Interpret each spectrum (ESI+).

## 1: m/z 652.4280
513.346 64
484.801 52
478.961 79
475.001 57
460.951 232
448.348 55
447.346 91
415.038 273
359.031 73
355.070 68
344.977 374
334.351 50
299.062 304 C9H15O11+
257.101 324
243.087 190 C11H15O6+
239.095 251 C15H13NO2+•
225.042 55
187.061 263 C8H11O5+
169.050 172 C8H9O4+
167.056 441 C5H11O6+
163.023 51
149.045 197 C5H9O5+
145.049 58 C6H9O4+
127.039 999 C6H7O3+
123.117 80 C9H15+
111.117 63 C8H15+
109.101 240 C8H13+
109.029 792 C6H5O2+
103.039 91 C4H7O3+
97.101 101 C7H13+
95.086 352 C7H11+
93.070 59 C7H9+
91.058 542
83.086 101 C6H11+
81.070 214 C6H9+
81.034 251 C5H5O+
Interpretation: Best ion formula, uncertain: C32H62NO12+. Confidence 0.55. Observed at 11.1 min.

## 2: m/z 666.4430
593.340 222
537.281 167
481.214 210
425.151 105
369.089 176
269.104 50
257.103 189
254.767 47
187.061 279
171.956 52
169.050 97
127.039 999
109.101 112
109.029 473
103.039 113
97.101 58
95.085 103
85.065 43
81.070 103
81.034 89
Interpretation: Low-mass fragments fit 127.039 C6H7O3+, 109.101 C8H13+, 109.029 C6H5O2+, 103.039 C4H7O3+, 97.101 C7H13+, 95.085 C7H11+, 81.070 C6H9+, 81.034 C5H5O+. Observed at 11.2 min.

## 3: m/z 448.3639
199.169 161 C12H23O2+
168.139 54 C10H18NO+
166.123 42 C10H16NO+
151.112 241 C10H15O+
149.096 31
136.112 108 C9H14N+
125.096 40 C8H13O+
121.101 23
119.086 999 C9H11+
111.117 379 C8H15+
93.070 43 C7H9+
91.054 102 C7H7+
85.065 28
Interpretation: Best ion formula, uncertain: C24H50NO6+. This ion alone may not settle the call. Confidence 0.81. Observed at 11.3 min.

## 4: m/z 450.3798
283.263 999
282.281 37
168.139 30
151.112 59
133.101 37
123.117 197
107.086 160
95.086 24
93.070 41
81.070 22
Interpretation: Likely formula C24H48O6 ([M+NH4]+, ion C24H52NO6+). Much of the strong signal is not assigned to this ion. Observed at 11.4 min.

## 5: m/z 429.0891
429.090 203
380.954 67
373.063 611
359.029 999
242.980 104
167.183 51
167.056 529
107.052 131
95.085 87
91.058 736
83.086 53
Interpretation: Reads as siloxane background ion. Confidence 0.95. Observed at 11.5 min.

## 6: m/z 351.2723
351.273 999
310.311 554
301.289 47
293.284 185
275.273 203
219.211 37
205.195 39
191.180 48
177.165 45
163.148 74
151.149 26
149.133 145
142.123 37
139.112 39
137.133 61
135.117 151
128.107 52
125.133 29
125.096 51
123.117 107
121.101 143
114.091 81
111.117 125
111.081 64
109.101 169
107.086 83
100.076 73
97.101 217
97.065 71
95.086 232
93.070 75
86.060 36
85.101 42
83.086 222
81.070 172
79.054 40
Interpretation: Low-mass fragments fit 163.148 C12H19+, 149.133 C11H17+, 142.123 C8H16NO+, 139.112 C9H15O+, 137.133 C10H17+, 135.117 C10H15+, 128.107 C7H14NO+, 125.133 C9H17+, 125.096 C8H13O+, 123.117 C9H15+, 121.101 C9H13+, 114.091 C6H12NO+, 111.117 C8H15+, 111.081 C7H11O+, 109.101 C8H13+, 107.086 C8H11+, 100.076 C5H10NO+, 97.101 C7H13+, 97.065 C6H9O+, 95.086 C7H11+, 93.070 C7H9+, 86.060 C4H8NO+, 85.101 C6H13+, 83.086 C6H11+, 81.070 C6H9+, 79.054 C6H7+. Observed at 11.7 min.

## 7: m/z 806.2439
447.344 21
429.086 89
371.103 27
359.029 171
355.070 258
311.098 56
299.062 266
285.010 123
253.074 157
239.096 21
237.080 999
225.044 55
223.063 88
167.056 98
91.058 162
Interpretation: Reads as siloxane background ion. Confidence 0.95. Observed at 11.7 min.

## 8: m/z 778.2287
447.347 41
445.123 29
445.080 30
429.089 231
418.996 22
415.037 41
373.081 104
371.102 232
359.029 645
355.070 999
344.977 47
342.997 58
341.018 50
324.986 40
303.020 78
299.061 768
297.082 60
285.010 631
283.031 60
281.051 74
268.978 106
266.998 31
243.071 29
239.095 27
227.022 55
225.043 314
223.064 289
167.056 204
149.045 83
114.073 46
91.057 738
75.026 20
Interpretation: Reads as siloxane background ion. Confidence 0.95. Observed at 12.0 min.

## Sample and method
Study organism: Coral reef
Sample: setting: coral reef, Mo'orea (mesocosm incubation); material: seawater exudate (dissolved organic matter)
Study: IIN - Coral Reef Metabolites Moorea
Tags: GNPS, iin, coral reef, Moorea
